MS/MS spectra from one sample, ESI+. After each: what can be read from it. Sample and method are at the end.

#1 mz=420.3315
'322.2377' '26' C19H32NO3+ (loss of C3H14O3)
'285.2057' '23'
'259.1542' '30'
'229.1433' '100' C12H21O4+ (loss of C10H25NO2)
'171.1380' '61' C10H19O2+
'147.0654' '25' C6H11O4+
'129.0548' '14' C6H9O3+
'111.0445' '14' C6H7O2+
'101.0602' '14' C5H9O2+
'71.0861' '12' C5H11+
Identity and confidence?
Ion formula probably C22H46NO6+. (p = 0.69). It comes off at 11.1 min.
Possible structures for C22H42O6 [M+NH4]+ (probability): Span 40, CCCCCCCCCCCCCCCC(=O)OCC(O)C1OCC(O)C1O, p=0.30; Triethylene glycol bis(2-ethylhexanoate), CCCCC(CC)C(=O)OCCOCCOCCOC(=O)C(CC)CCCC, p=0.12; none of these, p=0.58

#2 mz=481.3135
'481.3134' '100' C25H46NaO7+ precursor
'421.2919' '23' C23H42NaO5+ (loss of C2H4O2)
'365.2658' '5' C20H38NaO4+ (loss of C5H8O3)
'341.1122' '30'
'185.1151' '6' C8H18NaO3+
'123.1170' '1' C9H15+
'109.1014' '2' C8H13+
'95.0860' '3' C7H11+
'89.0603' '2'
'81.0704' '2' C6H9+
Identity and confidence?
Ion C25H46NaO7+, likely [M+Na]+ of C25H46O7; structure open. (p = 0.96). It comes off at 11.2 min.

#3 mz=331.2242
'331.2247' '100' C19H32NaO3+ precursor
'313.2157' '5'
'123.1169' '3' C9H15+
'119.0858' '3' C9H11+
'109.1014' '5' C8H13+
'95.0859' '5' C7H11+
'81.0705' '5' C6H9+
'71.0861' '3' C5H11+
'69.0705' '3' C5H9+
'57.0706' '5' C4H9+
What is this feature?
Ion formula probably C19H32NaO3+. Another ion of the same compound would help confirm this. (p = 0.84). It comes off at 10.9 min.

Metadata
Study organism: Synechococcus and Environmental
Instrument: Q-Exactive HF
Preparation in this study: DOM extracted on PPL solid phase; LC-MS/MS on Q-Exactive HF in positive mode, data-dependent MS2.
Method: Q-Exactive HF, positive mode, MS2
Study: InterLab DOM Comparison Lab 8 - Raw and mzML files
